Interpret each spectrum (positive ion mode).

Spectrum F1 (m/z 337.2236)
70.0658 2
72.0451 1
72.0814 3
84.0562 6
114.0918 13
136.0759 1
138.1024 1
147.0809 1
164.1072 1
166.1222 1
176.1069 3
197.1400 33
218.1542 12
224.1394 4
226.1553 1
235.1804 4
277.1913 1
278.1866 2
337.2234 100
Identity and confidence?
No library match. Tentative formulas, best first: C17H29N4O3+ (97% of fragment height). If right, neutral C17H28N4O3, [M+H]+. If C17H29N4O3+: assigned ions: 278.1866 C15H24N3O2+, 235.1804 C14H23N2O+, 224.1394 C11H18N3O2+, 218.1542 C14H20NO+, 197.1400 C9H17N4O+, 176.1069 C11H14NO+, 114.0918 C6H12NO+, 84.0562 C3H6N3+, 72.0814 C4H10N+, 70.0658 C4H8N+. Collision energy 27.5.

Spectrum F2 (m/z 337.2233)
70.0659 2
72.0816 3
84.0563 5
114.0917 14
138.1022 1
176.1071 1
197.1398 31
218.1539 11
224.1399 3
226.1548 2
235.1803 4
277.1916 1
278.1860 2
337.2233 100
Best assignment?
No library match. Tentative formulas, best first: C17H29N4O3+ (87% of fragment height). If right, neutral C17H28N4O3, [M+H]+. If C17H29N4O3+: fragment formulas: 278.1860 C15H24N3O2+, 235.1803 C14H23N2O+, 226.1548 C11H20N3O2+, 224.1399 C11H18N3O2+, 218.1539 C14H20NO+, 197.1398 C9H17N4O+, 176.1071 C11H14NO+, 114.0917 C6H12NO+, 84.0563 C3H6N3+, 72.0816 C4H10N+, 70.0659 C4H8N+. Collision energy 27.5.

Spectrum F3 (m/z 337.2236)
72.0817 2 C4H10N+
84.0564 5 C3H6N3+
98.0718 2 C4H8N3+
99.0796 3
112.0873 1 C5H10N3+
113.0954 2 C7H13O+
114.0918 14 C6H12NO+
126.1027 2 C6H12N3+
138.1028 2 C7H12N3+
197.1399 34 C9H17N4O+
223.1555 1 C11H19N4O+
224.1397 3 C11H18N3O2+
278.1872 1 C15H24N3O2+
291.2185 1 C16H27N4O+
293.2340 2 C16H29N4O+
337.2236 100 precursor
Which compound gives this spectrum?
Likely formula C17H28N4O3 ([M+H]+, ion C17H29N4O3+). (p = 0.75). Collision energy 27.5.

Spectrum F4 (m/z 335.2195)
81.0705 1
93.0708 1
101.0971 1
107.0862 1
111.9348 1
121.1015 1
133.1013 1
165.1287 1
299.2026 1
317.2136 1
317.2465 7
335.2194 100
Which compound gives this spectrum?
Best ion formula, uncertain: C18H32NaO4+. This spectrum alone may not be enough to confirm it. Collision energy 27.5.

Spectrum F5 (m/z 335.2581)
55.0552 8 C4H7+
57.0345 12 C3H5O+
57.0708 1
67.0551 40 C5H7+
69.0707 11 C5H9+
79.0550 22 C6H7+
81.0707 35 C6H9+
83.0861 4 C6H11+
91.0548 8 C7H7+
93.0705 24 C7H9+
95.0497 1
95.0861 27 C7H11+
97.1015 1
105.0701 4 C8H9+
107.0860 10 C8H11+
109.1016 14 C8H13+
117.0700 2 C9H9+
119.0860 5 C9H11+
121.1016 7 C9H13+
123.1170 3 C9H15+
131.0853 3 C10H11+
133.1012 1
135.1168 5 C10H15+
145.1012 1
147.1169 1
149.1322 1
261.2215 1
335.2579 100 precursor
Best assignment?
A weak lead: MG 18:3, C21H36O4, [M+H-H2O]+. (p = 0.60). Collision energy 27.5.

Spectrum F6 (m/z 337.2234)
72.0450 1
72.0816 3 C4H10N+
84.0563 8 C3H6N3+
95.0857 1
98.0719 5 C4H8N3+
99.0795 4
112.0872 2 C5H10N3+
113.0951 4
114.0917 21 C6H12NO+
126.1026 3 C6H12N3+
138.1027 2
183.1246 1
197.1398 53 C9H17N4O+
224.1390 2 C11H18N3O2+
269.1605 2
278.1869 2
293.2335 4 C16H29N4O+
337.2233 100 precursor
What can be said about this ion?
Likely formula C17H28N4O3 ([M+H]+, ion C17H29N4O3+). (p = 0.75). Collision energy 27.5.

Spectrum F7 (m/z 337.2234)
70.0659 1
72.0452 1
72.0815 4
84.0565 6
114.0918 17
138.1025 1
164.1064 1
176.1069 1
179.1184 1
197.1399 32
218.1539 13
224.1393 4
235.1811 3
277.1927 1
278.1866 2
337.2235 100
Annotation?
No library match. Tentative formulas, best first: C17H29N4O3+ (80% of fragment height). If right, neutral C17H28N4O3, [M+H]+. If C17H29N4O3+: assigned ions: 278.1866 C15H24N3O2+, 235.1811 C14H23N2O+, 224.1393 C11H18N3O2+, 218.1539 C14H20NO+, 197.1399 C9H17N4O+, 114.0918 C6H12NO+, 84.0565 C3H6N3+, 72.0815 C4H10N+. Collision energy 27.5.

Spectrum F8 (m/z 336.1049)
74.0067 6 C2H4NS+
76.0224 8 C2H6NS+
86.0067 7 C3H4NS+
86.0972 97 C5H12N+
99.0144 4
100.0222 17 C4H6NS+
105.0704 3
105.9786 12 C2H4NS2+
120.0813 4
131.9939 67 C4H6NS2+
132.1022 100 C6H14NO2+
140.1071 3
141.1022 4
149.0205 17 C4H9N2S2+
159.9887 5 C5H6NOS2+
172.0793 10 C8H14NOS+
177.0151 12 C5H9N2OS2+
189.1059 5 C8H17N2OS+
197.0814 4 C10H13O4+
205.0103 16 C6H9N2O2S2+
220.0464 3
245.0778 40 C10H17N2OS2+
258.1024 9
274.2008 4
291.0833 56 C11H19N2O3S2+
300.1060 3
318.1182 14
336.1045 12 precursor
What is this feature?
Likely formula C12H21N3O4S2 ([M+H]+, ion C12H22N3O4S2+). Class: Carboxylic acids and derivatives. (p = 0.85). Collision energy 27.5.

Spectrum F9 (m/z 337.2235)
72.0817 2 C4H10N+
84.0563 4 C3H6N3+
98.0719 3 C4H8N3+
99.0797 2
112.0871 1
113.0950 2
114.0918 10 C6H12NO+
126.1027 2 C6H12N3+
138.1026 1
197.1397 32 C9H17N4O+
198.1478 1
205.1226 1 C13H17O2+
223.1556 2 C11H19N4O+
224.1393 3 C11H18N3O2+
278.1863 1 C15H24N3O2+
291.2185 1
293.2334 2 C16H29N4O+
337.2232 100 precursor
What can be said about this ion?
Likely formula C17H28N4O3 ([M+H]+, ion C17H29N4O3+). (p = 0.75). Collision energy 27.5.

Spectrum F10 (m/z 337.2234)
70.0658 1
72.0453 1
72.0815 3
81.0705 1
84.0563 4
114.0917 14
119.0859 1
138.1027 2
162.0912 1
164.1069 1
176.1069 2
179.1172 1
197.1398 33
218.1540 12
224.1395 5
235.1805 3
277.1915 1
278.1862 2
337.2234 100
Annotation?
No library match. Tentative formulas, best first: C17H29N4O3+ (89% of fragment height). If right, neutral C17H28N4O3, [M+H]+. If C17H29N4O3+: main product ions: 278.1862 C15H24N3O2+, 277.1915 C16H25N2O2+, 235.1805 C14H23N2O+, 224.1395 C11H18N3O2+, 218.1540 C14H20NO+, 197.1398 C9H17N4O+, 176.1069 C11H14NO+, 164.1069 C10H14NO+, 138.1027 C7H12N3+, 114.0917 C6H12NO+, 84.0563 C3H6N3+, 72.0815 C4H10N+. Collision energy 27.5.

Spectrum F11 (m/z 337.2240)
70.0661 10 C4H8N+
72.0452 9 C3H6NO+
72.0816 15 C4H10N+
112.0762 4 C6H10NO+
114.0917 81 C6H12NO+
142.0613 9 C5H8N3O2+
160.0758 3
167.1291 5 C8H15N4+
178.0968 5
186.0917 6
188.1185 5 C11H14N3+
195.1242 5 C9H15N4O+
197.1399 13 C9H17N4O+
206.1289 5 C11H16N3O+
209.1402 9 C10H17N4O+
223.1555 5 C11H19N4O+
235.1552 8 C12H19N4O+
237.1347 9 C11H17N4O2+
238.1427 5
255.1451 60 C11H19N4O3+
291.2173 6
301.2023 5 C17H25N4O+
319.2130 100 C17H27N4O2+
337.2228 82 precursor
Which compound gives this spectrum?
Best ion formula, uncertain: C17H29N4O3+. (p = 0.79). Collision energy 27.5.

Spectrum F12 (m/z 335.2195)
67.0549 7 C5H7+
69.0706 2 C5H9+
79.0551 4 C6H7+
81.0705 7 C6H9+
82.0684 1
83.0861 1 C6H11+
91.0552 1 C7H7+
93.0705 4 C7H9+
95.0860 6 C7H11+
97.0653 2 C6H9O+
98.0707 1
107.0858 2 C8H11+
131.0856 1 C10H11+
132.9957 2
142.9801 1
144.9958 1
145.1019 1 C11H13+
156.9959 2
167.9375 1
171.0108 2
176.9854 5
179.0161 2
187.0070 2
191.0010 7
193.0324 1
242.2459 1
317.2129 2
335.2195 100 precursor
Identity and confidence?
Best ion formula, uncertain: C18H32NaO4+. This spectrum alone may not be enough to confirm it. (p = 0.67). Collision energy 27.5.

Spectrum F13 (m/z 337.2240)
70.0661 10 C4H8N+
72.0452 9 C3H6NO+
72.0816 15 C4H10N+
112.0762 4 C6H10NO+
114.0917 81 C6H12NO+
142.0613 9 C5H8N3O2+
160.0758 3
167.1291 5 C8H15N4+
178.0968 5
186.0917 6
188.1185 5 C11H14N3+
195.1242 5 C9H15N4O+
197.1399 13 C9H17N4O+
206.1289 5 C11H16N3O+
209.1402 9 C10H17N4O+
223.1555 5 C11H19N4O+
235.1552 8 C12H19N4O+
237.1347 9 C11H17N4O2+
238.1427 5
255.1451 60 C11H19N4O3+
291.2173 6
301.2023 5 C17H25N4O+
319.2130 100 C17H27N4O2+
337.2228 82 precursor
What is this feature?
Best ion formula, uncertain: C17H29N4O3+. (p = 0.79). Collision energy 27.5.

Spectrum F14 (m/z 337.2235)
70.0661 6 C4H8N+
72.0450 1
72.0816 5 C4H10N+
114.0916 11 C6H12NO+
119.0859 4 C9H11+
136.0756 3 C8H10NO+
147.0809 5 C10H11O+
150.0920 3 C9H12NO+
153.1021 3 C8H13N2O+
162.0914 5 C10H12NO+
164.1070 4 C10H14NO+
166.1224 4 C10H16NO+
167.1179 3 C9H15N2O+
176.1069 12 C11H14NO+
217.1699 4 C14H21N2+
218.1541 64 C14H20NO+
235.1802 18 C14H23N2O+
236.1647 3 C14H22NO2+
249.1956 2
251.1508 5 C12H19N4O2+
277.1908 9 C16H25N2O2+
319.2121 6
337.2234 100 precursor
What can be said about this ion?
Likely formula C17H28N4O3 ([M+H]+, ion C17H29N4O3+). (p = 0.82). Collision energy 27.5.

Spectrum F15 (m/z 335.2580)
55.0552 10 C4H7+
57.0344 13 C3H5O+
57.0708 2 C4H9+
58.0661 3
67.0551 41 C5H7+
69.0708 12 C5H9+
79.0549 22 C6H7+
81.0706 37 C6H9+
83.0863 2 C6H11+
88.0763 5
91.0548 11 C7H7+
93.0704 25 C7H9+
95.0861 30 C7H11+
97.0651 2 C6H9O+
104.0713 2
105.0702 6 C8H9+
107.0859 11 C8H11+
109.1017 11 C8H13+
119.0859 5 C9H11+
121.1014 7 C9H13+
123.1166 2
131.0855 4 C10H11+
135.1169 4 C10H15+
166.1074 1
242.2485 4
243.2514 16
287.2766 7
335.2580 100 precursor
What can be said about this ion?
A weak lead: MG 18:3, C21H36O4, [M+H-H2O]+. (p = 0.58). Collision energy 27.5.

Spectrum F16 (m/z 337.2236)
72.0450 1
72.0817 3 C4H10N+
84.0563 8 C3H6N3+
98.0720 1
112.0874 2 C5H10N3+
114.0917 18 C6H12NO+
138.1025 1 C7H12N3+
157.0847 1
197.1398 33 C9H17N4O+
211.1562 2 C10H19N4O+
224.1398 3 C11H18N3O2+
278.1855 2
337.2234 100 precursor
What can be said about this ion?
Likely formula C17H28N4O3 ([M+H]+, ion C17H29N4O3+). (p = 0.75). Collision energy 27.5.

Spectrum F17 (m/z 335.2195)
55.0552 9 C4H7+
57.0345 12 C3H5O+
67.0551 33 C5H7+
69.0707 8 C5H9+
79.0550 17 C6H7+
81.0706 27 C6H9+
83.0500 1 C5H7O+
83.0861 4 C6H11+
85.0656 3 C5H9O+
91.0549 9 C7H7+
93.0705 21 C7H9+
95.0497 5 C6H7O+
95.0861 23 C7H11+
97.0654 4 C6H9O+
105.0703 5 C8H9+
107.0859 11 C8H11+
109.0650 3 C7H9O+
109.1015 8 C8H13+
113.0601 8 C6H9O2+
117.0706 2 C9H9+
119.0856 5 C9H11+
121.1014 5 C9H13+
123.1170 1
131.0855 4 C10H11+
133.1013 3 C10H13+
135.1170 5 C10H15+
145.1013 2 C11H13+
335.2190 100 precursor
What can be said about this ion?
Likely formula C18H32O4 ([M+Na]+, ion C18H32NaO4+). (p = 0.76). Collision energy 27.5.

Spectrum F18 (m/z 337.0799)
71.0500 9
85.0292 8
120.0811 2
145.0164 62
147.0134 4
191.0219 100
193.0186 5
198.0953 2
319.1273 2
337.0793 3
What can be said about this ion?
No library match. Tentative formulas, best first: C11H18N2O8P+ (65% of fragment height); C16H14N2NaO5+ (65% of fragment height). If right, neutral C11H17N2O8P, [M+H]+. If C11H18N2O8P+: fragments: 191.0219 C5H8N2O4P+, 85.0292 C4H5O2+, 71.0500 C4H7O+. Losses from the precursor: C6H10O4 to 191.0219. Collision energy 27.5.

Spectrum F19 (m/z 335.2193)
55.0551 2 C4H7+
57.0344 4 C3H5O+
67.0552 10 C5H7+
69.0708 3 C5H9+
72.8957 1
79.0550 5 C6H7+
81.0706 13 C6H9+
83.0863 1 C6H11+
91.0549 1 C7H7+
93.0705 6 C7H9+
95.0862 11 C7H11+
105.0705 2 C8H9+
107.0861 3 C8H11+
109.1014 4 C8H13+
119.0859 1 C9H11+
121.1015 4 C9H13+
123.1175 1 C9H15+
131.0861 2 C10H11+
133.1011 2 C10H13+
135.0811 1 C9H11O+
135.1169 1 C10H15+
137.1336 1 C10H17+
145.1015 1 C11H13+
147.1168 1 C11H15+
149.1329 2 C11H17+
159.1166 1 C12H15+
161.1325 1 C12H17+
335.2193 100 precursor
What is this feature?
Likely formula C18H32O4 ([M+Na]+, ion C18H32NaO4+). (p = 0.76). Collision energy 27.5.

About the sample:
Species named by the depositors: Selaginella moellendorffii
MS platform: Q Exactive
Study: Reference metabolome of Selaginella moellendorffii, several tissues, redundant spectra removed
